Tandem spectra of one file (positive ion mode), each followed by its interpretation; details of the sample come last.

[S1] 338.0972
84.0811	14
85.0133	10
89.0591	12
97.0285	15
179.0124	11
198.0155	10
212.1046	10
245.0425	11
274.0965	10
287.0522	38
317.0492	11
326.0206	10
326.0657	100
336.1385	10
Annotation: Fragments with one fitting formula: 89.0591 C4H9O2+, 84.0811 C5H10N+. tR 173 s.

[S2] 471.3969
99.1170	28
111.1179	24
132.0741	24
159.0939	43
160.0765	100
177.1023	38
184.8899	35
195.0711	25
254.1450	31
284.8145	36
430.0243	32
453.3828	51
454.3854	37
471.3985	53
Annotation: Ion formula probably C30H51N2O2+. A better scan would help confirm this. tR 514 s.

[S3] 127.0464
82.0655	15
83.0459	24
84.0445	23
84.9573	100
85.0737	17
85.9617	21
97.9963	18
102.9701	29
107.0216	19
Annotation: Fragments with one fitting formula: 82.0655 C5H8N+. tR 102 s.

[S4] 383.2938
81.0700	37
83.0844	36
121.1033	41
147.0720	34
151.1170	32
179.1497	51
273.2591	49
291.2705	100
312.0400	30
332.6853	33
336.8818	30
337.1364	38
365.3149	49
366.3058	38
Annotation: Ion formula probably C26H39O2+. tR 440 s.

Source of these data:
Source: Homo sapiens
Instrument: impact
Time: day 12
Extract: ethanol-water (9:1)
Clinical group: healthy
Method: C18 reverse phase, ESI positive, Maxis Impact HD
Material: feces
Project: Malawi Legume Study
